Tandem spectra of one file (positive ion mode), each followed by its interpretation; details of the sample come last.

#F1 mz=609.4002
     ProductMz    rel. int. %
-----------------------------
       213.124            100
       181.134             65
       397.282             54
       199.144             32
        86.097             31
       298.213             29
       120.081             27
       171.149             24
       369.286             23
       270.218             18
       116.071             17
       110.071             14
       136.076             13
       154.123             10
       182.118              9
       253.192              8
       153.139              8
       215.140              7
Small ions: 171.149 C9H19N2O+, 154.123 C9H16NO+, 153.139 C9H17N2+, 136.076 C8H10NO+, 120.081 C8H10N+, 116.071 C5H10NO2+, 110.071 C5H8N3+, 86.097 C5H12N+. Often a marker: 120.081 (phenylalanine immonium), 86.097 (leucine or isoleucine immonium); isomers are possible. Retention 2.2 min.

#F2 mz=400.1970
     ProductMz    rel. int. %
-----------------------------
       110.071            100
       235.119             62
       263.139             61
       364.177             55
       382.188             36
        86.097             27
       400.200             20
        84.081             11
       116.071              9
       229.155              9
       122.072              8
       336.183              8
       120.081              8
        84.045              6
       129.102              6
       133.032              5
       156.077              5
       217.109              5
Tentative formulas, best first: C20H26N5O4+, score 0.10. Small ions: 156.077 C6H10N3O2+, 129.102 C6H13N2O+, 122.072 C6H8N3+, 120.081 C8H10N+, 116.071 C5H10NO2+, 110.071 C5H8N3+, 86.097 C5H12N+, 84.081 C5H10N+, 84.045 C4H6NO+. Often a marker: 110.071 (histidine immonium), 86.097 (leucine or isoleucine immonium); isomers are possible. Retention 2.0 min.

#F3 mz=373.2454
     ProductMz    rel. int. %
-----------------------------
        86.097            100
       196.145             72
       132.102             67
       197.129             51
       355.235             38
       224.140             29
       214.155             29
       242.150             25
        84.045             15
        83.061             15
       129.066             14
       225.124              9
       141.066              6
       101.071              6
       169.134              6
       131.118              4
[M+H]+ of C17H32N4O5; a weak lead is Gln-Leu-Ile, CCC(C)C(NC(=O)C(CC(C)C)NC(=O)C(N)CCC(N)=O)C(=O)O or something close to it. Retention 2.2 min.
Ranked candidates for C17H32N4O5 [M+H]+: 8% Gln-Ile-Leu, CCC(C)C(NC(=O)C(N)CCC(N)=O)C(=O)NC(CC(C)C)C(=O)O | 5% Gln-Leu-Ile, CCC(C)C(NC(=O)C(CC(C)C)NC(=O)C(N)CCC(N)=O)C(=O)O | 5% Gln-Leu-Leu, CC(C)CC(NC(=O)C(CC(C)C)NC(=O)C(N)CCC(N)=O)C(=O)O | 82% not listed
Annotated peaks: m/z 355.235 C17H31N4O4+ (H2O lost) | m/z 242.150 C11H20N3O3+ | m/z 225.124 C11H17N2O3+ | m/z 224.140 C11H18N3O2+ | m/z 214.155 C10H20N3O2+ | m/z 197.129 C10H17N2O2+ | m/z 196.145 C10H18N3O+ | m/z 169.134 C9H17N2O+ | m/z 141.066 C6H9N2O2+ | m/z 132.102 C6H14NO2+ | m/z 131.118 C6H15N2O+ | m/z 129.066 C5H9N2O2+ | m/z 101.071 C4H9N2O+ | m/z 86.097 C5H12N+ | m/z 84.045 C4H6NO+ | m/z 83.061 C4H7N2+

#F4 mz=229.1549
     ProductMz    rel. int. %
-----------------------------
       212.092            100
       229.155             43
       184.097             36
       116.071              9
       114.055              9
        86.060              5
Likely formula C11H20N2O3 ([M+H]+, ion C11H21N2O3+). Some main peaks are unassigned, so the spectrum may be mixed. Retention 1.1 min.

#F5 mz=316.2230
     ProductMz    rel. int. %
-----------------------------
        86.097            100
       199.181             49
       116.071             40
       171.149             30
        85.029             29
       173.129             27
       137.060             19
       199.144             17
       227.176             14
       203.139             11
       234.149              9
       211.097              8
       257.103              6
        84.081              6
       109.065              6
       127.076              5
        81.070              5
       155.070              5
Likely formula C15H29N3O4 ([M+H]+, ion C15H30N3O4+). This scan alone may not settle the call. Retention 2.1 min.
Ranked candidates for C15H29N3O4 [M+H]+: 11% Leu-Ala-Leu, CC(C)CC(N)C(=O)NC(C)C(=O)NC(CC(C)C)C(=O)O | 89% not listed
Annotated peaks: m/z 234.149 C14H20NO2+ (CH10N2O2 lost) | m/z 227.176 C12H23N2O2+ (C3H7NO2 lost) | m/z 203.139 C9H19N2O3+ | m/z 199.181 C11H23N2O+ | m/z 199.144 C10H19N2O2+ | m/z 173.129 C8H17N2O2+ | m/z 171.149 C9H19N2O+ | m/z 155.070 C8H11O3+ | m/z 137.060 C8H9O2+ | m/z 127.076 C7H11O2+ | m/z 116.071 C5H10NO2+ | m/z 109.065 C7H9O+ | m/z 86.097 C5H12N+ | m/z 85.029 C4H5O2+ | m/z 84.081 C5H10N+ | m/z 81.070 C6H9+

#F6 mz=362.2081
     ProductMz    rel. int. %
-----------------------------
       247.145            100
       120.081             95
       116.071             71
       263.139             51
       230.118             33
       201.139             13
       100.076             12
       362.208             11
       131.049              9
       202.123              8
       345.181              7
[M+H]+ of C19H27N3O4; a weak lead is Val-Phe-Pro, CC(C)C(N)C(=O)NC(Cc1ccccc1)C(=O)N1CCCC1C(=O)O or something close to it. Retention 2.2 min.
Annotated peaks: m/z 362.208 precursor | m/z 345.181 C19H25N2O4+ (NH3 lost) | m/z 263.139 C14H19N2O3+ (C5H9NO lost) | m/z 247.145 C14H19N2O2+ | m/z 230.118 C14H16NO2+ | m/z 202.123 C13H16NO+ | m/z 201.139 C13H17N2+ | m/z 131.049 C9H7O+ | m/z 120.081 C8H10N+ | m/z 116.071 C5H10NO2+ | m/z 100.076 C5H10NO+

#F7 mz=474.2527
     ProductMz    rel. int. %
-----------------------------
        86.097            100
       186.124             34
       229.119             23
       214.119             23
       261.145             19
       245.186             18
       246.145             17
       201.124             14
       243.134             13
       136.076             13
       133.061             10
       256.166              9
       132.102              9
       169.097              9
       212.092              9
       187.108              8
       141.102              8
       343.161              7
Small ions: 169.097 C8H13N2O2+, 141.102 C7H13N2O+, 136.076 C8H10NO+, 132.102 C6H14NO2+, 86.097 C5H12N+. Often a marker: 86.097 (leucine or isoleucine immonium); isomers are possible. Retention 2.1 min.

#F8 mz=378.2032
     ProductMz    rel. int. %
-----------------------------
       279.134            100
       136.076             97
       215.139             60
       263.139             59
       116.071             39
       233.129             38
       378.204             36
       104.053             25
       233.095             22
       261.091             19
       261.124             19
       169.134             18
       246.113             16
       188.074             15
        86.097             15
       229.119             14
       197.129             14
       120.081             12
[M+H]+ of C19H27N3O5; a weak lead is Val-Tyr-Pro, CC(C)C(N)C(=O)NC(Cc1ccc(O)cc1)C(=O)N1CCCC1C(=O)O or something close to it. Likely class: Carboxylic acids and derivatives. This scan alone may not settle the call. Retention 2.1 min.
Ranked candidates for C19H27N3O5 [M+H]+: 10% Val-Tyr-Pro, CC(C)C(N)C(=O)NC(Cc1ccc(O)cc1)C(=O)N1CCCC1C(=O)O | 9% NCCCCC(=O)NC(Cc1ccc(O)cc1)C(=O)N1CCCC1C(=O)O (in silico) | 5% Tyr-Val-Pro, CC(C)C(NC(=O)C(N)Cc1ccc(O)cc1)C(=O)N1CCCC1C(=O)O | 76% not listed
Annotated peaks: m/z 378.204 precursor | m/z 279.134 C14H19N2O4+ (C5H9NO lost) | m/z 263.139 C14H19N2O3+ | m/z 261.124 C14H17N2O3+ | m/z 246.113 C14H16NO3+ | m/z 233.129 C13H17N2O2+ | m/z 233.095 C17H13O+ | m/z 229.119 C10H17N2O4+ | m/z 215.139 C10H19N2O3+ | m/z 197.129 C10H17N2O2+ | m/z 169.134 C9H17N2O+ | m/z 136.076 C8H10NO+ | m/z 120.081 C8H10N+ | m/z 116.071 C5H10NO2+ | m/z 86.097 C5H12N+

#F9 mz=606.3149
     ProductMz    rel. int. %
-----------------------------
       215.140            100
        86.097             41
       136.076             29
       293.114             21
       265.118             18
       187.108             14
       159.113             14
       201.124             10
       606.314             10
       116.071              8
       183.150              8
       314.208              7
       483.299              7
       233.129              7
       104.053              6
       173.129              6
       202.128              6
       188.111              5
Likely formula C29H43N5O9 ([M+H]+, ion C29H44N5O9+). This scan alone may not settle the call. Retention 2.2 min.
Ranked candidates for C29H43N5O9 [M+H]+: 16% CC(C)C(NC(=O)C1CCCN1C(=O)C(NC(=O)C(CCC(=O)O)NC(=O)C(N)Cc1ccc(O)cc1)C(C)C)C(=O)O (in silico) | 84% not listed
Annotated peaks: m/z 606.314 precursor | m/z 483.299 C27H39N4O4+ | m/z 314.208 C15H28N3O4+ | m/z 293.114 C14H17N2O5+ | m/z 265.118 C13H17N2O4+ | m/z 233.129 C13H17N2O2+ | m/z 215.140 C10H19N2O3+ | m/z 201.124 C9H17N2O3+ | m/z 187.108 C8H15N2O3+ | m/z 183.150 C10H19N2O+ | m/z 173.129 C8H17N2O2+ | m/z 159.113 C7H15N2O2+ | m/z 136.076 C8H10NO+ | m/z 116.071 C5H10NO2+ | m/z 86.097 C5H12N+

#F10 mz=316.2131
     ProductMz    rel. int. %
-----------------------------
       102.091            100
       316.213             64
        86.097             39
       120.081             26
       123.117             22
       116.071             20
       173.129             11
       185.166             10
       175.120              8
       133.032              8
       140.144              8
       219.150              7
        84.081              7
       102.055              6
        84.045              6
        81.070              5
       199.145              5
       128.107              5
Likely formula C16H29NO5 ([M+H]+, ion C16H30NO5+). This scan alone may not settle the call. Retention 2.1 min.
Ranked candidates for C16H29NO5 [M+H]+: 9% COC(=O)CCC(=O)OCCN1C(C)(C)CC(O)CC1(C)C | 3% CC1(C)CC(OC(=O)CCCC(=O)O)CC(C)(C)N1CCO (in silico) | 88% not listed
Annotated peaks: m/z 316.213 precursor | m/z 140.144 C9H18N+ | m/z 128.107 C7H14NO+ | m/z 123.117 C9H15+ | m/z 120.081 C8H10N+ | m/z 116.071 C5H10NO2+ | m/z 102.091 C5H12NO+ | m/z 102.055 C4H8NO2+ | m/z 86.097 C5H12N+ | m/z 84.081 C5H10N+ | m/z 84.045 C4H6NO+ | m/z 81.070 C6H9+

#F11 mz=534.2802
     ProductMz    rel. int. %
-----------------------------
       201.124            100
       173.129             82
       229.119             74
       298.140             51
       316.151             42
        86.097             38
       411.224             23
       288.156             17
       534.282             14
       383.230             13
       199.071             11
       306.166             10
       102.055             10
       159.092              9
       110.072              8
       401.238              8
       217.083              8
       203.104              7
Likely formula C22H39N5O10 ([M+H]+, ion C22H40N5O10+). This scan alone may not settle the call. Retention 2.0 min.
Annotated peaks: m/z 534.282 precursor | m/z 383.230 C18H31N4O5+ | m/z 316.151 C13H22N3O6+ | m/z 306.166 C12H24N3O6+ | m/z 298.140 C13H20N3O5+ | m/z 288.156 C12H22N3O5+ | m/z 229.119 C10H17N2O4+ | m/z 217.083 C8H13N2O5+ | m/z 203.104 C8H15N2O4+ | m/z 201.124 C9H17N2O3+ | m/z 199.071 C8H11N2O4+ | m/z 173.129 C8H17N2O2+ | m/z 159.092 C10H11N2+ | m/z 110.072 C5H8N3+ | m/z 102.055 C4H8NO2+ | m/z 86.097 C5H12N+

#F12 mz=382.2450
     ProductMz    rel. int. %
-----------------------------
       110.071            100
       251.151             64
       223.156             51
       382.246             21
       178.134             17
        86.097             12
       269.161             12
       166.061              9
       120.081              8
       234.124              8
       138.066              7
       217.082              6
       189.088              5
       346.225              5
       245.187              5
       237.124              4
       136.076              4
[M+H]+ of C18H31N5O4; a weak lead is CCC(C)C(N)C(=O)NC(Cc1cnc[nH]1)C(=O)NC(CC(C)C)C(=O)O or something close to it. Retention 2.1 min.
Ranked candidates for C18H31N5O4 [M+H]+: 15% CC(C)CC(N)C(=O)NC(Cc1cnc[nH]1)C(=O)NC(CC(C)C)C(=O)O | 9% CCC(C)C(NC(=O)C(Cc1cnc[nH]1)NC(=O)C(N)CC(C)C)C(=O)O | 5% CCC(C)C(N)C(=O)NC(Cc1cnc[nH]1)C(=O)NC(CC(C)C)C(=O)O | 4% CCC(C)C(N)C(=O)NC(Cc1cnc[nH]1)C(=O)NC(C(=O)O)C(C)CC | 67% not listed
Annotated peaks: m/z 382.246 precursor | m/z 346.225 C18H28N5O2+ (2 H2O lost) | m/z 269.161 C12H21N4O3+ | m/z 251.151 C12H19N4O2+ | m/z 245.187 C12H25N2O3+ | m/z 237.124 C12H17N2O3+ | m/z 234.124 C12H16N3O2+ | m/z 223.156 C11H19N4O+ | m/z 189.088 C7H13N2O4+ | m/z 178.134 C10H16N3+ | m/z 166.061 C7H8N3O2+ | m/z 138.066 C6H8N3O+ | m/z 136.076 C8H10NO+ | m/z 120.081 C8H10N+ | m/z 110.071 C5H8N3+ | m/z 86.097 C5H12N+

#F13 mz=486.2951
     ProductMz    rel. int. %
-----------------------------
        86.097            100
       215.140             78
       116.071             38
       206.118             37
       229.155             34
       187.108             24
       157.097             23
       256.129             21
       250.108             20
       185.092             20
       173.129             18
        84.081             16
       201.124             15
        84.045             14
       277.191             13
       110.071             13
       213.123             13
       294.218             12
Small ions: 157.097 C7H13N2O2+, 116.071 C5H10NO2+, 110.071 C5H8N3+, 86.097 C5H12N+, 84.081 C5H10N+, 84.045 C4H6NO+. Often a marker: 86.097 (leucine or isoleucine immonium), 84.081 (lysine or pipecolate immonium); isomers are possible. Retention 2.1 min.

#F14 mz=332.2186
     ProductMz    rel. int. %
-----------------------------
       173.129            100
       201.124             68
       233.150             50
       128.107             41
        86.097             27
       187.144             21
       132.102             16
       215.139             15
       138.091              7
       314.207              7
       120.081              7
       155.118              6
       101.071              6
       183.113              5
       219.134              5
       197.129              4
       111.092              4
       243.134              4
Likely formula C15H29N3O5 ([M+H]+, ion C15H30N3O5+). Retention 2.1 min.
Ranked candidates for C15H29N3O5 [M+H]+: 8% Val-Thr-Ile, CCC(C)C(NC(=O)C(NC(=O)C(N)C(C)C)C(C)O)C(=O)O | 6% Val-Thr-Leu, CC(C)CC(NC(=O)C(NC(=O)C(N)C(C)C)C(C)O)C(=O)O | 86% not listed
Annotated peaks: m/z 314.207 C15H28N3O4+ (H2O lost) | m/z 243.134 C11H19N2O4+ (C4H11NO lost) | m/z 233.150 C10H21N2O4+ (C5H9NO lost) | m/z 219.134 C9H19N2O4+ | m/z 215.139 C10H19N2O3+ | m/z 201.124 C9H17N2O3+ | m/z 197.129 C10H17N2O2+ | m/z 187.144 C9H19N2O2+ | m/z 183.113 C9H15N2O2+ | m/z 173.129 C8H17N2O2+ | m/z 155.118 C8H15N2O+ | m/z 138.091 C8H12NO+ | m/z 132.102 C6H14NO2+ | m/z 128.107 C7H14NO+ | m/z 120.081 C8H10N+ | m/z 111.092 C6H11N2+ | m/z 101.071 C4H9N2O+ | m/z 86.097 C5H12N+

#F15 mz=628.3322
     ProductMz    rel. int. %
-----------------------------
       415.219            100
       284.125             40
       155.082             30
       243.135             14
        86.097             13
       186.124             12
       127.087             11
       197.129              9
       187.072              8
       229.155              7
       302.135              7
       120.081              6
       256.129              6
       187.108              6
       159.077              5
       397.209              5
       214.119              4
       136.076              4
Likely formula C27H45N7O10 ([M+H]+, ion C27H46N7O10+). Retention 2.1 min.
Annotated peaks: m/z 415.219 C18H31N4O7+ | m/z 302.135 C12H20N3O6+ | m/z 256.129 C11H18N3O4+ | m/z 229.155 C11H21N2O3+ | m/z 214.119 C9H16N3O3+ | m/z 197.129 C10H17N2O2+ | m/z 187.108 C8H15N2O3+ | m/z 186.124 C8H16N3O2+ | m/z 159.077 C6H11N2O3+ | m/z 155.082 C7H11N2O2+ | m/z 136.076 C8H10NO+ | m/z 127.087 C6H11N2O+ | m/z 120.081 C8H10N+ | m/z 86.097 C5H12N+

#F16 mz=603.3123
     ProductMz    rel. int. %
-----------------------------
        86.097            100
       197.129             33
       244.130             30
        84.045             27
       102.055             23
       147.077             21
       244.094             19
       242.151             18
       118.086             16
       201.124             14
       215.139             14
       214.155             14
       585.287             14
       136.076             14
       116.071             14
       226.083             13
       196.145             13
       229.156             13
Small ions: 147.077 C5H11N2O3+, 136.076 C8H10NO+, 118.086 C5H12NO2+, 116.071 C5H10NO2+, 102.055 C4H8NO2+, 86.097 C5H12N+, 84.045 C4H6NO+. Often a marker: 86.097 (leucine or isoleucine immonium), 84.045 (glutamate or glutamine fragment); isomers are possible. Retention 2.1 min.

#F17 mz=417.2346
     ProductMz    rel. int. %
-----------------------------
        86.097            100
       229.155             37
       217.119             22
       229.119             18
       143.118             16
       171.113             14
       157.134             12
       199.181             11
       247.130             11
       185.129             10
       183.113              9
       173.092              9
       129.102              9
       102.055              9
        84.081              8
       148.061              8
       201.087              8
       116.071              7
Likely formula C18H32N4O7 ([M+H]+, ion C18H33N4O7+). This scan alone may not settle the call. Retention 2.0 min.
Annotated peaks: m/z 247.130 C10H19N2O5+ | m/z 229.155 C11H21N2O3+ | m/z 229.119 C10H17N2O4+ | m/z 217.119 C9H17N2O4+ | m/z 201.087 C8H13N2O4+ | m/z 199.181 C11H23N2O+ | m/z 185.129 C9H17N2O2+ | m/z 183.113 C9H15N2O2+ | m/z 173.092 C7H13N2O3+ | m/z 171.113 C8H15N2O2+ | m/z 157.134 C8H17N2O+ | m/z 148.061 C5H10NO4+ | m/z 143.118 C7H15N2O+ | m/z 129.102 C6H13N2O+ | m/z 116.071 C5H10NO2+ | m/z 102.055 C4H8NO2+ | m/z 86.097 C5H12N+ | m/z 84.081 C5H10N+

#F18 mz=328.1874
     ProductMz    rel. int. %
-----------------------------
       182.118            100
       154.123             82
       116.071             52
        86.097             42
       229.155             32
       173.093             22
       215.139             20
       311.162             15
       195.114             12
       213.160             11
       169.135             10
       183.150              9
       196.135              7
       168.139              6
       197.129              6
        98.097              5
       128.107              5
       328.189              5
The ion is C15H26N3O5+. This scan alone may not settle the call. Retention 2.2 min.
Annotated peaks: m/z 328.189 precursor | m/z 229.155 C11H21N2O3+ (C4H5NO2 lost) | m/z 215.139 C10H19N2O3+ | m/z 213.160 C11H21N2O2+ | m/z 197.129 C10H17N2O2+ | m/z 195.114 C10H15N2O2+ | m/z 183.150 C10H19N2O+ | m/z 182.118 C10H16NO2+ | m/z 173.093 C7H13N2O3+ | m/z 169.135 C9H17N2O+ | m/z 168.139 C10H18NO+ | m/z 154.123 C9H16NO+ | m/z 128.107 C7H14NO+ | m/z 116.071 C5H10NO2+ | m/z 98.097 C6H12N+ | m/z 86.097 C5H12N+

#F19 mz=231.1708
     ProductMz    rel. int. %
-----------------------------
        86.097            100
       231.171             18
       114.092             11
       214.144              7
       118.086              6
[M+H]+ of C11H22N2O3; a weak lead is H-Ile-Val-OH, CCC(C)C(N)C(=O)NC(C(=O)O)C(C)C or something close to it. Retention 1.3 min.
Ranked candidates for C11H22N2O3 [M+H]+: 51% H-Ile-Val-OH, CCC(C)C(N)C(=O)NC(C(=O)O)C(C)C | 6% Leucylvaline, CC(C)CC(N)C(=O)NC(C(=O)O)C(C)C | 43% not listed
Annotated peaks: m/z 231.171 precursor | m/z 214.144 C11H20NO3+ (NH3 lost) | m/z 118.086 C5H12NO2+ | m/z 114.092 C6H12NO+ | m/z 86.097 C5H12N+

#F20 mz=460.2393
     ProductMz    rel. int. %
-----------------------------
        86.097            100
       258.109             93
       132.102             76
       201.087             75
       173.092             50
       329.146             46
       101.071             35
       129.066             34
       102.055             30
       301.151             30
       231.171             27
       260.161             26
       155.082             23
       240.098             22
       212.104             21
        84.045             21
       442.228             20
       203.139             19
Precursor loses H2O to 442.228. Small ions: 173.092 C7H13N2O3+, 155.082 C7H11N2O2+, 132.102 C6H14NO2+, 129.066 C5H9N2O2+, 102.055 C4H8NO2+, 101.071 C4H9N2O+, 86.097 C5H12N+, 84.045 C4H6NO+. Often a marker: 86.097 (leucine or isoleucine immonium), 84.045 (glutamate or glutamine fragment); isomers are possible. Retention 2.0 min.

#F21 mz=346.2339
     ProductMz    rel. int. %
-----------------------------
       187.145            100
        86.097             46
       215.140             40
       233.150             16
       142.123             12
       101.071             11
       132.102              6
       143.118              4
[M+H]+ of C16H31N3O5; a weak lead is Thr-Leu-Ile, CCC(C)C(NC(=O)C(CC(C)C)NC(=O)C(N)C(C)O)C(=O)O or something close to it. Retention 2.2 min.
Ranked candidates for C16H31N3O5 [M+H]+: 13% Thr-Ile-Ile, CCC(C)C(NC(=O)C(NC(=O)C(N)C(C)O)C(C)CC)C(=O)O | 7% Thr-Ile-Leu, CCC(C)C(NC(=O)C(N)C(C)O)C(=O)NC(CC(C)C)C(=O)O | 5% Thr-Leu-Ile, CCC(C)C(NC(=O)C(CC(C)C)NC(=O)C(N)C(C)O)C(=O)O | 75% not listed
Annotated peaks: m/z 233.150 C10H21N2O4+ | m/z 215.140 C10H19N2O3+ | m/z 187.145 C9H19N2O2+ | m/z 143.118 C7H15N2O+ | m/z 142.123 C8H16NO+ | m/z 132.102 C6H14NO2+ | m/z 101.071 C4H9N2O+ | m/z 86.097 C5H12N+

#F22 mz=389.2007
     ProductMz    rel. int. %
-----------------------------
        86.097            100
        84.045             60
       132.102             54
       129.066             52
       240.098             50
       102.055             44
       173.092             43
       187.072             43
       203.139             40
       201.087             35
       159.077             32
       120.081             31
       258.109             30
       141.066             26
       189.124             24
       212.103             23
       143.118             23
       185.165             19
Tentative formulas, best first: C14H30N4NaO7+, score 0.18. Small ions: 173.092 C7H13N2O3+, 159.077 C6H11N2O3+, 143.118 C7H15N2O+, 141.066 C6H9N2O2+, 132.102 C6H14NO2+, 129.066 C5H9N2O2+, 120.081 C8H10N+, 102.055 C4H8NO2+, 86.097 C5H12N+, 84.045 C4H6NO+. Often a marker: 120.081 (phenylalanine immonium), 86.097 (leucine or isoleucine immonium), 84.045 (glutamate or glutamine fragment); isomers are possible. Retention 2.0 min.

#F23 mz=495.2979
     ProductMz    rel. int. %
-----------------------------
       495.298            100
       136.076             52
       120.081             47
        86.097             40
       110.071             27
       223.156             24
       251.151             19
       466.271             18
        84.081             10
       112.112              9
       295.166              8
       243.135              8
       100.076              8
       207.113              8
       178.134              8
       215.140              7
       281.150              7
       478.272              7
Tentative formulas, best first: C28H39N4O4+, score 0.43. Precursor loses NH3 to 478.272. Small ions: 136.076 C8H10NO+, 120.081 C8H10N+, 112.112 C7H14N+, 110.071 C5H8N3+, 100.076 C5H10NO+, 86.097 C5H12N+, 84.081 C5H10N+. Often a marker: 136.076 (tyrosine immonium), 120.081 (phenylalanine immonium), 110.071 (histidine immonium); isomers are possible. Retention 2.1 min.

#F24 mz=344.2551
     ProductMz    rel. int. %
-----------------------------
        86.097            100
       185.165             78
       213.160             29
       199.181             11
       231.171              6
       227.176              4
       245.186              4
[M+H]+ of C17H33N3O4; a weak lead is Val-Leu-Ile, CCC(C)C(NC(=O)C(CC(C)C)NC(=O)C(N)C(C)C)C(=O)O or something close to it. Retention 2.2 min.
Annotated peaks: m/z 245.186 C12H25N2O3+ (C5H9NO lost) | m/z 231.171 C11H23N2O3+ | m/z 227.176 C12H23N2O2+ | m/z 213.160 C11H21N2O2+ | m/z 199.181 C11H23N2O+ | m/z 185.165 C10H21N2O+ | m/z 86.097 C5H12N+

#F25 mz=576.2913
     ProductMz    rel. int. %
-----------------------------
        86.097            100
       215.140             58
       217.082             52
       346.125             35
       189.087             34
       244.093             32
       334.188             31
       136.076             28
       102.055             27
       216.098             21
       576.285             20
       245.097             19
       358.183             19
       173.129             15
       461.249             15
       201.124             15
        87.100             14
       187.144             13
Likely formula C24H41N5O11 ([M+H]+, ion C24H42N5O11+). This scan alone may not settle the call. Retention 2.1 min.
Annotated peaks: m/z 576.285 precursor | m/z 461.249 C21H37N2O9+ | m/z 358.183 C12H28N3O9+ | m/z 346.125 C13H20N3O8+ | m/z 245.097 C18H13O+ | m/z 244.093 C9H14N3O5+ | m/z 217.082 C8H13N2O5+ | m/z 216.098 C8H14N3O4+ | m/z 215.140 C10H19N2O3+ | m/z 201.124 C9H17N2O3+ | m/z 189.087 C7H13N2O4+ | m/z 187.144 C9H19N2O2+ | m/z 173.129 C8H17N2O2+ | m/z 136.076 C8H10NO+ | m/z 102.055 C4H8NO2+ | m/z 86.097 C5H12N+

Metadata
Species: Mus musculus
MS platform: Q Exactive
Material: feces
Title: IHCair BSH mouse fecal QE
Keywords: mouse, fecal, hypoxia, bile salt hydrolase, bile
